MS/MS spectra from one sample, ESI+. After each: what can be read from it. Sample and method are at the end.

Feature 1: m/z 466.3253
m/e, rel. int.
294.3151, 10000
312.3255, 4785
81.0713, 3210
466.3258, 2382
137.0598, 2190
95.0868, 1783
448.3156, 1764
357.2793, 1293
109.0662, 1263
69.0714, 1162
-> Mass differences fit H2O to 448.3156. tR 5.4 min.

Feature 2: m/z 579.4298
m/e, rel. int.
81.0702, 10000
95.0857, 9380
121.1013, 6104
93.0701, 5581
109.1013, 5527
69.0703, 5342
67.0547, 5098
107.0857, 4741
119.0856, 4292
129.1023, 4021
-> Best ion formula, uncertain: C30H60NO9+. What was isolated is the M+1 isotope of that ion. tR 5.3 min.

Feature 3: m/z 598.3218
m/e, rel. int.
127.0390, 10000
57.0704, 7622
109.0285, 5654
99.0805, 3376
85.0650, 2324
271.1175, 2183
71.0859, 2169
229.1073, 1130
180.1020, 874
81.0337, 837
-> Best ion formula, uncertain: C30H48NO11+. tR 5.4 min.
Peak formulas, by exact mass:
271.1175 C13H19O6+
229.1073 C11H17O5+
180.1020 C10H14NO2+
127.0390 C6H7O3+
109.0285 C6H5O2+
99.0805 C6H11O+
85.0650 C5H9O+
81.0337 C5H5O+
71.0859 C5H11+
57.0704 C4H9+

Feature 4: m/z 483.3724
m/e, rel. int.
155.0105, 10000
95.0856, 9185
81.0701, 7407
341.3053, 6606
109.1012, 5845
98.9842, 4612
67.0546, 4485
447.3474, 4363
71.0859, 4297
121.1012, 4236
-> Small ions: 109.1012 C8H13+, 95.0856 C7H11+, 81.0701 C6H9+, 71.0859 C5H11+, 67.0546 C5H7+. tR 5.4 min.

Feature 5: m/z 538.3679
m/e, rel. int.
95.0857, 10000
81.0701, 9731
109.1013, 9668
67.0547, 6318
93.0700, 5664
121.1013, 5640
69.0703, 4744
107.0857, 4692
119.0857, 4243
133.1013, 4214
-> Small ions: 119.0857 C9H11+, 109.1013 C8H13+, 107.0857 C8H11+, 95.0857 C7H11+, 93.0700 C7H9+, 81.0701 C6H9+, 69.0703 C5H9+, 67.0547 C5H7+. Candidate ion formulas, none certain: C37H48NO2+ (100% of fragment height). tR 5.3 min.

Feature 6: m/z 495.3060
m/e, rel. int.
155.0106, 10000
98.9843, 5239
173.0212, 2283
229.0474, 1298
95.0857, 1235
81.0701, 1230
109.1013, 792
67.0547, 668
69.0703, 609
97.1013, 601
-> Likely formula C24H47O8P ([M+H]+, ion C24H48O8P+). tR 5.3 min.
Peak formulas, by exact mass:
229.0474 C6H14O7P+
173.0212 C3H10O6P+
155.0106 C3H8O5P+
109.1013 C8H13+
98.9843 H4O4P+
97.1013 C7H13+
95.0857 C7H11+
81.0701 C6H9+
69.0703 C5H9+
67.0547 C5H7+

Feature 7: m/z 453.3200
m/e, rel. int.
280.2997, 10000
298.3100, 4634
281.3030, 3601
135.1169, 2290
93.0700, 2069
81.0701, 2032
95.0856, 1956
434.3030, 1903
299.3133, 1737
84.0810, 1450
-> Small ions: 135.1169 C10H15+, 95.0856 C7H11+, 93.0700 C7H9+, 84.0810 C5H10N+, 81.0701 C6H9+. tR 5.3 min.

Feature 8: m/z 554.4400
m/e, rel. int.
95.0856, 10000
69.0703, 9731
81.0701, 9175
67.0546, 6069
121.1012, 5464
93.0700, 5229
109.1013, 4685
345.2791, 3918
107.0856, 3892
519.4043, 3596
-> Likely formula C32H56O6 ([M+NH4]+, ion C32H60NO6+). tR 5.5 min.
Peak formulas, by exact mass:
519.4043 C32H55O5+ loss of H2O + NH3
109.1013 C8H13+
107.0856 C8H11+
95.0856 C7H11+
93.0700 C7H9+
81.0701 C6H9+
69.0703 C5H9+
67.0546 C5H7+

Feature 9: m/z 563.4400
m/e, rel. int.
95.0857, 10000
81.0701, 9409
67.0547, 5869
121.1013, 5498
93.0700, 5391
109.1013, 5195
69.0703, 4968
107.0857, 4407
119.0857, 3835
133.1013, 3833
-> Small ions: 119.0857 C9H11+, 109.1013 C8H13+, 107.0857 C8H11+, 95.0857 C7H11+, 93.0700 C7H9+, 81.0701 C6H9+, 69.0703 C5H9+, 67.0547 C5H7+. Candidate ion formulas, none certain: C33H59N2O5+ (100% of fragment height). tR 5.3 min.

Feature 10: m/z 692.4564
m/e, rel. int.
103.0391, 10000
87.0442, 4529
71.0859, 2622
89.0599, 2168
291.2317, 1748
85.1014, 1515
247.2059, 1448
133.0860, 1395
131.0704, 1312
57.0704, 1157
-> Tentatively CCCCCCCCCc1ccc(OCCOCCOCCOCCOCCOCCOCCOCCOCCOCC(=O)O)cc1 or a related isomer (C35H62O12, [M+NH4]+). tR 5.4 min.
Peak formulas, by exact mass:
291.2317 C19H31O2+
247.2059 C17H27O+
131.0704 C6H11O3+
103.0391 C4H7O3+
89.0599 C4H9O2+
87.0442 C4H7O2+
85.1014 C6H13+
71.0859 C5H11+
57.0704 C4H9+
Candidates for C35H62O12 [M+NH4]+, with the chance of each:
42% CCCCCCCCCc1ccc(OCCOCCOCCOCCOCCOCCOCCOCCOCCOCC(=O)O)cc1
6% CCC(C)CCC(CC)c1ccc(OCCOCCOCCOCCOCCOCCOCCOCCOCCOCC(=O)O)cc1
52% not listed

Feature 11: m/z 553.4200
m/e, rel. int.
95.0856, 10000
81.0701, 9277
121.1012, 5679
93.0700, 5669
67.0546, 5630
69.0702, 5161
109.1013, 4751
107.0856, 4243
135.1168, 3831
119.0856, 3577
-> Small ions: 135.1168 C10H15+, 119.0856 C9H11+, 109.1013 C8H13+, 107.0856 C8H11+, 95.0856 C7H11+, 93.0700 C7H9+, 81.0701 C6H9+, 69.0702 C5H9+, 67.0546 C5H7+. Candidate ion formulas, none certain: C31H57N2O6+ (100% of fragment height). tR 5.4 min.

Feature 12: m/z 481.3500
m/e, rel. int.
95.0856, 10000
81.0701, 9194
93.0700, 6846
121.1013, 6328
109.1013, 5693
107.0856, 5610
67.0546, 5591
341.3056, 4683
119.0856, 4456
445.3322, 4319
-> Best ion formula, uncertain: C28H49O6+. tR 5.4 min.
Peak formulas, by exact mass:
445.3322 C28H45O4+ loss of 2 H2O
341.3056 C21H41O3+
119.0856 C9H11+
109.1013 C8H13+
107.0856 C8H11+
95.0856 C7H11+
93.0700 C7H9+
81.0701 C6H9+
67.0546 C5H7+

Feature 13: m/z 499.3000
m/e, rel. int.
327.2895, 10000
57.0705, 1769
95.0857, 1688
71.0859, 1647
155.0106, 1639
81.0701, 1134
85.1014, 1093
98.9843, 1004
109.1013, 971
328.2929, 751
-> Tentatively the lipid LPG 17:0 (C23H47O9P, [M+H]+). tR 5.3 min.
Peak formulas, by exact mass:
327.2895 C20H39O3+
155.0106 C3H8O5P+
109.1013 C8H13+
98.9843 H4O4P+
95.0857 C7H11+
85.1014 C6H13+
81.0701 C6H9+
71.0859 C5H11+
57.0705 C4H9+

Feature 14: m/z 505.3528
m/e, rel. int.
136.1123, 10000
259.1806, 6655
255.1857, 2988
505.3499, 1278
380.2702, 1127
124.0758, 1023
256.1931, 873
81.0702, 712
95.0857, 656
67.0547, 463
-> Small ions: 136.1123 C9H14N+, 95.0857 C7H11+, 81.0702 C6H9+. Candidate ion formulas, none certain: C31H45N4O2+ (94% of fragment height). tR 5.3 min.

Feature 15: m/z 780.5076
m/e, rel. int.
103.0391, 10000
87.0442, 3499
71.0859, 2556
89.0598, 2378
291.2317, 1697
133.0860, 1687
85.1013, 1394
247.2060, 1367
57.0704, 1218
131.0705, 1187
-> Tentatively CCCCCCCCCc1ccc(OCCOCCOCCOCCOCCOCCOCCOCCOCCOCCOCCOCC(=O)O)cc1 or a related isomer (C39H70O14, [M+NH4]+). Likely class: Phenol ethers. tR 5.3 min.
Peak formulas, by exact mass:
291.2317 C19H31O2+
247.2060 C17H27O+
131.0705 C6H11O3+
103.0391 C4H7O3+
89.0598 C4H9O2+
87.0442 C4H7O2+
85.1013 C6H13+
71.0859 C5H11+
57.0704 C4H9+
Candidates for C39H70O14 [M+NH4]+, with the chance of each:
43% CCCCCCCCCc1ccc(OCCOCCOCCOCCOCCOCCOCCOCCOCCOCCOCCOCC(=O)O)cc1
6% CCC(C)CCC(CC)c1ccc(OCCOCCOCCOCCOCCOCCOCCOCCOCCOCCOCCOCC(=O)O)cc1
51% not listed

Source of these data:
MS platform: Q Exactive
Run type: blank
Method: C18 positive ESI, Q Exactive
Dataset: Amerindians UrbanizationGradient
Keywords: feces, urine, skin, urban
